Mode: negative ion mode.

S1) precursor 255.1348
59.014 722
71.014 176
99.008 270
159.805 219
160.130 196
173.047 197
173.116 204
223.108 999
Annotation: Losses from the precursor: CH4O to 223.108. No confident formula. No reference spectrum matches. The spectrum may be mixed. Retention 0.8 min. Collision energy 30.

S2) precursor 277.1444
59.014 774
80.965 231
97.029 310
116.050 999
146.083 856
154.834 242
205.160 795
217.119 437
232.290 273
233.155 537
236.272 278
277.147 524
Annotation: Losses from the precursor: CO2 to 233.155. No confident formula. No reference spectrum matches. The spectrum may be mixed. Retention 0.7 min. Collision energy 30.

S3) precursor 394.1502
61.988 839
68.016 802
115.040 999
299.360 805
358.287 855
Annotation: Best ion formula, uncertain: C19H24NO8-. Retention 0.8 min. Collision energy 30.

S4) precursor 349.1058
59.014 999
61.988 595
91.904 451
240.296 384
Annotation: Best ion formula, uncertain: C15H22ClO7-. This ion alone may not settle the call. Much of the strong signal is not assigned to this ion. The spectrum may be mixed. Retention 0.7 min. Collision energy 30.

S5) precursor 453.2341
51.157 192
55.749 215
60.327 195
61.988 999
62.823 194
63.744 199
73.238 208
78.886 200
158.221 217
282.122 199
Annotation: Best ion formula, uncertain: C20H37O11-. This ion alone may not settle the call. Much of the strong signal is not assigned to this ion. The spectrum may be mixed. Retention 0.1 min. Collision energy 30.

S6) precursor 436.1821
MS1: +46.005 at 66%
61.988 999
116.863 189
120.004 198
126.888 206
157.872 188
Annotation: Formula candidates: C18H30NO11- 0.14. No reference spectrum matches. Retention 0.4 min. Collision energy 30.

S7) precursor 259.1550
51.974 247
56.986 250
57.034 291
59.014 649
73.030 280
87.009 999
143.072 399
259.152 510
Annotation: Formula candidates: C13H23O5- 0.93. The first would be C13H24O5 as [M-H]-. If C13H23O5-: peaks explained: 143.072 C7H11O3-, 87.009 C3H3O3-, 73.030 C3H5O2-, 59.014 C2H3O2-, 57.034 C3H5O-. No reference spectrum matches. The spectrum may be mixed. Retention 0.4 min. Collision energy 30.

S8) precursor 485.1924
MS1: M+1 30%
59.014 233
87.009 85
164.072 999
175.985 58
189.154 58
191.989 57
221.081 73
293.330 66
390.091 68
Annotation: No confident formula. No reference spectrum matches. Retention 0.8 min. Collision energy 30.

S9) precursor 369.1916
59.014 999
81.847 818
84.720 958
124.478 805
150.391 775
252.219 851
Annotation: Best ion formula, uncertain: C19H29O7-. This ion alone may not settle the call. Much of the strong signal is not assigned to this ion. The spectrum may be mixed. Retention 0.2 min. Collision energy 30.

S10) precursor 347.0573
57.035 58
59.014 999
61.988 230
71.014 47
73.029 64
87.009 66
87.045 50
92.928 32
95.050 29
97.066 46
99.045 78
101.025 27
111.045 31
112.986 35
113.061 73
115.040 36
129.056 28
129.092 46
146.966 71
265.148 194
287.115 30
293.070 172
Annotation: No confident formula. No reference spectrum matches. The spectrum may be mixed. Retention 0.7 min. Collision energy 30.

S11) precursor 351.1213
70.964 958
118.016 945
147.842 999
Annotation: Best ion formula, uncertain: C15H24ClO7-. This ion alone may not settle the call. The spectrum may be mixed. Retention 0.8 min. Collision energy 30.

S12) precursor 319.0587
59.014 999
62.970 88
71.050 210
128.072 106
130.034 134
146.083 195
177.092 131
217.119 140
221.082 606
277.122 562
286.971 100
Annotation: Losses from the precursor: H3PO4 to 221.082. No confident formula. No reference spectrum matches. The spectrum may be mixed. Retention 0.8 min. Collision energy 30.

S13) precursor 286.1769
59.014 999 C2H3O2-
158.090 216
203.250 201
Annotation: Ion C13H24N3O4-, likely [M-H]- of C13H25N3O4; structure open. Retention 0.8 min. Collision energy 30.

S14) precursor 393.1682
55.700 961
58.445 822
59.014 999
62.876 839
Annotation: The ion is C18H30ClO7-. This ion alone may not settle the call. Much of the strong signal is not assigned to this ion. Retention 0.8 min. Collision energy 30.

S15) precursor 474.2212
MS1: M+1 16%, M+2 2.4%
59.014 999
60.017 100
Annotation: Best ion formula, uncertain: C26H33O8-. What was isolated is the M+1 isotope of that ion. Retention 0.6 min. Collision energy 30.

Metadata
Source: Caenorhabditis elegans
Acquired on: Thermo Orbitrap ID-X Tribrid
Study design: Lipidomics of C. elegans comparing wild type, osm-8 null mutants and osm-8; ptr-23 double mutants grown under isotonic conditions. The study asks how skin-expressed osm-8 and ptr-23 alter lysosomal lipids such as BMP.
Material: whole worms (day 1 adults)
Genotype: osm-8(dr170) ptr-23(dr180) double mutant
Method: negative mode lipidomics, C18
Medium: NGM plates with OP50, 51 mM NaCl
Time: day 1 adult
Data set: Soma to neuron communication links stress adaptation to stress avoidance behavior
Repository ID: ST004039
